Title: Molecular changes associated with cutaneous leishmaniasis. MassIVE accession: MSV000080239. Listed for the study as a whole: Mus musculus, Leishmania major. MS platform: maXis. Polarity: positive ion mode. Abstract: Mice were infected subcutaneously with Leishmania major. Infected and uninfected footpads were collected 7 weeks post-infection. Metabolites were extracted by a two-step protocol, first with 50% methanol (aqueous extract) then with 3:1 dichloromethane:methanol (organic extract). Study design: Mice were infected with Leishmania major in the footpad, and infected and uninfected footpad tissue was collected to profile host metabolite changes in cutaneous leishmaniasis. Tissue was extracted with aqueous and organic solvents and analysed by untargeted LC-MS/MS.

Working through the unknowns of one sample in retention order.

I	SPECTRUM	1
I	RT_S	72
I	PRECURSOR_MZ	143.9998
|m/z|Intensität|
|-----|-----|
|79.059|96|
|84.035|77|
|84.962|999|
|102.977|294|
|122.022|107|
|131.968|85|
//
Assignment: Reads as inorganic or metal-containing ion. This scan alone may not settle the call. (p = 0.78)

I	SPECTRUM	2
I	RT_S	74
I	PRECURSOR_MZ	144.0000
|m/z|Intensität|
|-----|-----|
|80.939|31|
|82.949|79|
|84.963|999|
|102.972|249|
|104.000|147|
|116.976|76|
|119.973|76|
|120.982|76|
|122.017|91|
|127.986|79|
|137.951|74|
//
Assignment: Reads as inorganic or metal-containing ion. This scan alone may not settle the call. (p = 0.78)

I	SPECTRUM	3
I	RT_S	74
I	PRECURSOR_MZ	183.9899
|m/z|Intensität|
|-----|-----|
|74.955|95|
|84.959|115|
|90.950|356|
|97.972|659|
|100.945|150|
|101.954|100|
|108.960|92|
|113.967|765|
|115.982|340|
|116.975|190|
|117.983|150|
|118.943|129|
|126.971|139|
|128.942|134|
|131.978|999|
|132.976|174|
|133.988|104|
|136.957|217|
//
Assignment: Reads as inorganic or metal-containing ion. (p = 0.80)

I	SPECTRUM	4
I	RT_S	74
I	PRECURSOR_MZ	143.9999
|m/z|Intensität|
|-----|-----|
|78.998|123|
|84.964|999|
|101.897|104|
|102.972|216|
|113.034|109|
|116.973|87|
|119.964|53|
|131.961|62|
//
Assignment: Reads as inorganic or metal-containing ion. This scan alone may not settle the call. (p = 0.78)

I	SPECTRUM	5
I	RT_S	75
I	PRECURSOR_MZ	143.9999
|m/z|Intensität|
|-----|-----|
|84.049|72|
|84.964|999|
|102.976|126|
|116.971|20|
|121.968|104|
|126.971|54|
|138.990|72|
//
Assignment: Reads as inorganic or metal-containing ion. This scan alone may not settle the call. (p = 0.78)

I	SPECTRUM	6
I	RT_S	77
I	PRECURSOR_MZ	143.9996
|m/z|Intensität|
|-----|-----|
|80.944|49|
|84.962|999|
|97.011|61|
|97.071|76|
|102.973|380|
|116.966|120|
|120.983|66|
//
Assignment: Reads as inorganic or metal-containing ion. (p = 0.80)

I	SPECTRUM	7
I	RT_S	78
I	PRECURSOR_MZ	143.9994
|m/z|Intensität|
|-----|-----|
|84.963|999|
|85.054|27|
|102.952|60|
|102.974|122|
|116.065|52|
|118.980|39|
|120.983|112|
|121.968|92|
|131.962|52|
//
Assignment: Reads as inorganic or metal-containing ion. (p = 0.80)

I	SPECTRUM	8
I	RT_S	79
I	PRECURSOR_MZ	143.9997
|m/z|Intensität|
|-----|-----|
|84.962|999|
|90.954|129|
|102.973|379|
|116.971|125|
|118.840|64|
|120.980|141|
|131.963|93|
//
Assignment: Reads as inorganic or metal-containing ion. (p = 0.80)

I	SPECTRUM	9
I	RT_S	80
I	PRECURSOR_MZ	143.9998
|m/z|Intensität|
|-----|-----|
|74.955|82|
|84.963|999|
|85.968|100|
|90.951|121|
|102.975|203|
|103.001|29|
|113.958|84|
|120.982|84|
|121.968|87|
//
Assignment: Reads as inorganic or metal-containing ion. (p = 0.80)

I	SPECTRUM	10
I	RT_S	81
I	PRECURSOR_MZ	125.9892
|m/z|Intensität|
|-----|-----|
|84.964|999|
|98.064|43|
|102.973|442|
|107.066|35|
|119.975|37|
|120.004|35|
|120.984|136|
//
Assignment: Reads as inorganic or metal-containing ion. This scan alone may not settle the call. (p = 0.72)

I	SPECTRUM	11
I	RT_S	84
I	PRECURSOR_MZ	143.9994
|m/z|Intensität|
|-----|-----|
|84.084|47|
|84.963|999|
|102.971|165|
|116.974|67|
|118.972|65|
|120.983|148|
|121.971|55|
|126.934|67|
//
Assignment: Reads as inorganic or metal-containing ion. (p = 0.80)

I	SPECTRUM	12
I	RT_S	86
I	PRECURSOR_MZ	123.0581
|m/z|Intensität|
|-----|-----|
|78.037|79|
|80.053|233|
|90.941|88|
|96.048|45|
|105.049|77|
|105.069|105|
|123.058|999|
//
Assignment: Losses from the precursor: HCN to 96.048, HNCO to 80.053, CH3NO to 78.037. No confident formula. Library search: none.

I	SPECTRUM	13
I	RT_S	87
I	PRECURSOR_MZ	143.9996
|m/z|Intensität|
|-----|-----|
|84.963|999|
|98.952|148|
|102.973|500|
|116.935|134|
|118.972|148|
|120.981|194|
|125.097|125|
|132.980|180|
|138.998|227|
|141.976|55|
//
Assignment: Reads as inorganic or metal-containing ion. (p = 0.80)

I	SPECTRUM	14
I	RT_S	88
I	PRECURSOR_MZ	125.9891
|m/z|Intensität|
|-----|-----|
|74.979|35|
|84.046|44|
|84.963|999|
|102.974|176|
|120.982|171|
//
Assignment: Reads as inorganic or metal-containing ion. This scan alone may not settle the call. (p = 0.59)

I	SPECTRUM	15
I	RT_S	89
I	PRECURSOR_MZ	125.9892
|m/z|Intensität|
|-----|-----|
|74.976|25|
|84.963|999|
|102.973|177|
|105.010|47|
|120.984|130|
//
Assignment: Reads as inorganic or metal-containing ion. This scan alone may not settle the call. (p = 0.75)
